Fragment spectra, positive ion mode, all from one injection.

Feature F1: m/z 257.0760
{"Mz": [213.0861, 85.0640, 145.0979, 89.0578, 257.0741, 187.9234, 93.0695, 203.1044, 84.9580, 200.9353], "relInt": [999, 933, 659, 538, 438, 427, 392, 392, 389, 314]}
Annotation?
Precursor loses CO2 to 213.0861. Formula candidates: C10H13N2O6+ (35% of fragment height). RT = 834 s

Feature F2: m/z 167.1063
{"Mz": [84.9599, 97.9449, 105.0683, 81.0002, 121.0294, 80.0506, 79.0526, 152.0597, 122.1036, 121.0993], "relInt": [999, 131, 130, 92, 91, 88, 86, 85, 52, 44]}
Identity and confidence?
Ion formula probably C10H15O2+. Much of the strong signal is not assigned to this ion. RT = 834 s

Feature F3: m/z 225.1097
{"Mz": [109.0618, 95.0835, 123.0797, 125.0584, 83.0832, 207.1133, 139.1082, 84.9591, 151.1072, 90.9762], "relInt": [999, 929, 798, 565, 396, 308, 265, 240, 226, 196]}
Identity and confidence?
Ion formula probably C10H18NaO4+. Estimated probability 0.81. RT = 836 s.
Peak formulas, by exact mass: 109.0618 C5H10NaO+; 123.0797 C8H11O+

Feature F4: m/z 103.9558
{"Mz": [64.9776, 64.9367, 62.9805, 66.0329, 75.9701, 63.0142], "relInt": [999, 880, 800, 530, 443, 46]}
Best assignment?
Reads as inorganic or metal-containing ion. Estimated probability 0.65. RT = 836 s

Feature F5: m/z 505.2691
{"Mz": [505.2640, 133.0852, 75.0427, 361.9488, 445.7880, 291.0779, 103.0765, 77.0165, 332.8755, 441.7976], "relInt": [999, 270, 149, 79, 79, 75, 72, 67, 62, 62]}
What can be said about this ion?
No annotation. RT = 839 s

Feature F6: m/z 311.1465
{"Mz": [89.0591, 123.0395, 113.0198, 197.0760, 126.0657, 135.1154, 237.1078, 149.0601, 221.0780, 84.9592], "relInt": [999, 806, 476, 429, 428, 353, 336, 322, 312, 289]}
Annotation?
Ion formula probably C14H24NaO6+. A better scan would help confirm this. RT = 842 s

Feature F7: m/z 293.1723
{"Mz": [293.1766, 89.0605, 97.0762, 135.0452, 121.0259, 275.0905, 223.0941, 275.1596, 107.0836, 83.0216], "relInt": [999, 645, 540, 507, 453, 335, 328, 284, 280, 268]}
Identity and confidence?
Low-mass fragments fit 97.0762 C5H9N2+, 89.0605 C4H9O2+. RT = 844 s

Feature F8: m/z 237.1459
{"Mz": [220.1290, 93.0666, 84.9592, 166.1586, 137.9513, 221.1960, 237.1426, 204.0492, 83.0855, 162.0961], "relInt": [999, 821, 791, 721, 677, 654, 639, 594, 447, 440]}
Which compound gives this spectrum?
Low-mass fragments fit 83.0855 C6H11+. RT = 844 s

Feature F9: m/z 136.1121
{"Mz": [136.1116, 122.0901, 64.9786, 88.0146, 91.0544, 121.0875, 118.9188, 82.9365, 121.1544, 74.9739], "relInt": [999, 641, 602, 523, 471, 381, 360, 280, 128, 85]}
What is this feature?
Ion formula probably C9H14N+. Much of the strong signal is not assigned to this ion. RT = 847 s

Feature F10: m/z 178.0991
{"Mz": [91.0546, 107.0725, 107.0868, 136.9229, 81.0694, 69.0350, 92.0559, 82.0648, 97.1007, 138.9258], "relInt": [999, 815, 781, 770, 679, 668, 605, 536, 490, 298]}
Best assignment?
Low-mass fragments fit 97.1007 C7H13+, 91.0546 C7H7+, 82.0648 C5H8N+. RT = 850 s

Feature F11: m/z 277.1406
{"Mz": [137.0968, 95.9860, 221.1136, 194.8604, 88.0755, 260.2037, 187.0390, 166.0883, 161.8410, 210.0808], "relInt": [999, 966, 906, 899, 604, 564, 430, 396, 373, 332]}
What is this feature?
Low-mass fragments fit 137.0968 C9H13O+, 88.0755 C4H10NO+. RT = 850 s

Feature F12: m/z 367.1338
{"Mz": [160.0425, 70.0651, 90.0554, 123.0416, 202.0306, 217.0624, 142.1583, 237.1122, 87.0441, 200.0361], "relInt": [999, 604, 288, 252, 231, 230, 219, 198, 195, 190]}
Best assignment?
Low-mass fragments fit 142.1583 C9H20N+, 90.0554 C3H8NO2+, 87.0441 C4H7O2+, 70.0651 C4H8N+. RT = 852 s

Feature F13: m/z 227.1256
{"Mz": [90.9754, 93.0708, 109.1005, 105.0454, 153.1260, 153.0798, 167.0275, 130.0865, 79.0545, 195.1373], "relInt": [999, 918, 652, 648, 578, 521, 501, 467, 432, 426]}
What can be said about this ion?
Ion formula probably C10H20NaO4+. This spectrum alone may not be enough to confirm it. RT = 853 s

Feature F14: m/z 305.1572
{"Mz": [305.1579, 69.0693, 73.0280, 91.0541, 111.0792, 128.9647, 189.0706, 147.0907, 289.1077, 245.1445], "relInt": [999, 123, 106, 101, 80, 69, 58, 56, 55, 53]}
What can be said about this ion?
Low-mass fragments fit 147.0907 C9H11N2+, 91.0541 C7H7+, 73.0280 C3H5O2+, 69.0693 C5H9+. RT = 855 s

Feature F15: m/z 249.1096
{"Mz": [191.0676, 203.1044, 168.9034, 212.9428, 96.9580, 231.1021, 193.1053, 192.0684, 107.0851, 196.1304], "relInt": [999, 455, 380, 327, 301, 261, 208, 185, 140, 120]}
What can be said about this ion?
Ion formula probably C12H18NaO4+. RT = 855 s

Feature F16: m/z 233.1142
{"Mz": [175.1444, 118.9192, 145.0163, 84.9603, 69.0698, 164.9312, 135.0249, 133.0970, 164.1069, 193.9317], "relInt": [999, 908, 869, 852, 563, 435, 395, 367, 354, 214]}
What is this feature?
Low-mass fragments fit 133.0970 C5H13N2O2+, 69.0698 C5H9+. RT = 858 s

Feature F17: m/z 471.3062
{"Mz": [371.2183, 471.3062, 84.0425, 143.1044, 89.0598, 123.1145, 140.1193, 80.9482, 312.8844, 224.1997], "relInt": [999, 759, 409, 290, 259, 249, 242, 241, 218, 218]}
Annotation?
Low-mass fragments fit 89.0598 C4H9O2+. RT = 861 s

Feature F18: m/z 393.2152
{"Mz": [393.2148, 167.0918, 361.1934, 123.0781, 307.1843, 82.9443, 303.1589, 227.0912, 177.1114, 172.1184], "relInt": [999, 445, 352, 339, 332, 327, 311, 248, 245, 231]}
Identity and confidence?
Low-mass fragments fit 172.1184 C6H14N5O+. RT = 861 s

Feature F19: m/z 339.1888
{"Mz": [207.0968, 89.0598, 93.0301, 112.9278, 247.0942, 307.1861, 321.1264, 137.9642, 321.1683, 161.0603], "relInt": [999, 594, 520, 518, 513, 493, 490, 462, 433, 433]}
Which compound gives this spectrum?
Low-mass fragments fit 89.0598 C4H9O2+. RT = 864 s

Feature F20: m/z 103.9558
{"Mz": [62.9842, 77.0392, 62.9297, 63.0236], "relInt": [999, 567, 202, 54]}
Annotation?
Reads as inorganic or metal-containing ion. A better scan would help confirm this. Estimated probability 0.77. RT = 866 s

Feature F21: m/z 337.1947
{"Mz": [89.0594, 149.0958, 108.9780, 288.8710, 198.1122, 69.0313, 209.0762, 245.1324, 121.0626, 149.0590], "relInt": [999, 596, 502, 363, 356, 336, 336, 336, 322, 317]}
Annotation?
Low-mass fragments fit 89.0594 C4H9O2+. RT = 867 s

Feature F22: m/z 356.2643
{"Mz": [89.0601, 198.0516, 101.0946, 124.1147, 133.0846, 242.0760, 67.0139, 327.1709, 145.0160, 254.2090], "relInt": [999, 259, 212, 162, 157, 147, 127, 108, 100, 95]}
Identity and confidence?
Ion formula probably C16H38NO7+. A better scan would help confirm this. RT = 869 s

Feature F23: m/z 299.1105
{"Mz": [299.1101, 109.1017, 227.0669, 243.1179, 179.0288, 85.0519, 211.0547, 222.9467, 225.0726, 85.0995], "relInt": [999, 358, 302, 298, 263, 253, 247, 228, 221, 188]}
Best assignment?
[M+Na]+ of C12H20O7, probably Triethyl citrate, CCOC(=O)CC(O)(CC(=O)OCC)C(=O)OCC. RT = 871 s

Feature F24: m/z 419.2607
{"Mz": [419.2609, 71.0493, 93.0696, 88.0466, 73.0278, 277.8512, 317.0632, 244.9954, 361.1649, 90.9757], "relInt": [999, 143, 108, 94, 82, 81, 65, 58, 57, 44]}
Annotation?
Low-mass fragments fit 93.0696 C7H9+, 73.0278 C3H5O2+, 71.0493 C4H7O+. RT = 872 s

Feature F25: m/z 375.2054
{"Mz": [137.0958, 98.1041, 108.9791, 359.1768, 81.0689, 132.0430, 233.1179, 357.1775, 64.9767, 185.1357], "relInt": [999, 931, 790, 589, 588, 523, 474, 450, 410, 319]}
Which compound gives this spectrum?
Low-mass fragments fit 81.0689 C6H9+. RT = 872 s

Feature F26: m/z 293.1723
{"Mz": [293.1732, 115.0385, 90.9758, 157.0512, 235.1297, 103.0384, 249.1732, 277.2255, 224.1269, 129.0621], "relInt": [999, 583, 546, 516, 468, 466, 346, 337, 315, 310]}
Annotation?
Low-mass fragments fit 115.0385 C5H7O3+, 103.0384 C4H7O3+. RT = 874 s

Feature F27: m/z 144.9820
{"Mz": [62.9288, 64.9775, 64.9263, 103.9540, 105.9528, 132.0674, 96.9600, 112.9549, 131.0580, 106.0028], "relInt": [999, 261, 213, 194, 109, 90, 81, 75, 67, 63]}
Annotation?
Reads as inorganic or metal-containing ion. Estimated probability 0.80. RT = 874 s

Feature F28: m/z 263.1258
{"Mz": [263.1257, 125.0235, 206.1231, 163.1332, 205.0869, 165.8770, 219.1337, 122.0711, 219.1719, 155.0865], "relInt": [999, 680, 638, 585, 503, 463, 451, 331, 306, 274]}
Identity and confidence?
Low-mass fragments fit 163.1332 C8H19O3+, 125.0235 C6H5O3+. RT = 879 s

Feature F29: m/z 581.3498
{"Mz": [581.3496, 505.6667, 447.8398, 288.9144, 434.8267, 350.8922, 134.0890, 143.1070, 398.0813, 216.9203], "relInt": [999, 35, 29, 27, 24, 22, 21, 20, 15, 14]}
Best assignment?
Low-mass fragments fit 143.1070 C8H15O2+. RT = 880 s

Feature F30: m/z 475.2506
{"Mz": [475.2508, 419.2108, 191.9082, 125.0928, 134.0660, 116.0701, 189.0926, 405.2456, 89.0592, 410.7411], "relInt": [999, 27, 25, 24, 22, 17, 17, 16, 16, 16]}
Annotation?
Low-mass fragments fit 116.0701 C5H10NO2+, 89.0592 C4H9O2+. RT = 882 s

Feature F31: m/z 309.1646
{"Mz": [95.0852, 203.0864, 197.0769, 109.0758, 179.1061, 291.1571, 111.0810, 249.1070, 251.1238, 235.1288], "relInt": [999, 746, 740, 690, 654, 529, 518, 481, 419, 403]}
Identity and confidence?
Low-mass fragments fit 111.0810 C7H11O+, 109.0758 C6H9N2+, 95.0852 C7H11+. RT = 883 s

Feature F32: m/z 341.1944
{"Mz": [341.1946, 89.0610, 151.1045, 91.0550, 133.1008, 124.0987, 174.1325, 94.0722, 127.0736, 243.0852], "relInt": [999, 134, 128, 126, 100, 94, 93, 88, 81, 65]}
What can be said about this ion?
Low-mass fragments fit 133.1008 C10H13+, 91.0550 C7H7+. RT = 885 s

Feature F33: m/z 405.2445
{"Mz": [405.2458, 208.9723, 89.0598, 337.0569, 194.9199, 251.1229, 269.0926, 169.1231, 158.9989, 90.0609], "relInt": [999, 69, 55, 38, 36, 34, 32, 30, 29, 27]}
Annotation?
Ion formula probably C18H38NaO8+. This ion alone may not settle the call. RT = 885 s

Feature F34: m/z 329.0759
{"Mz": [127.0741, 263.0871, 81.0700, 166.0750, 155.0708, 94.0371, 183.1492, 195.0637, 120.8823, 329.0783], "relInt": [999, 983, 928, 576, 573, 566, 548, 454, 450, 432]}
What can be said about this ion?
Low-mass fragments fit 155.0708 C8H11O3+, 81.0700 C6H9+. RT = 886 s

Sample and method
Species: Homo sapiens
Mass spectrometer: 6540 Q-TOF LC/MS
This injection: material: MAIT cells (CD161+ TCR Va7.2+), intracellular extract; treatment: IL-12/IL-18 plus anti-CD3/CD28; time: 16 h
Data set: Metabolomics Workbench ST001653 - GNPS Mucosal-Associated-Invariant-T (MAIT) cells stimulated with IL-12/IL-12, anti-CD3/CD28 or both for 16 hours
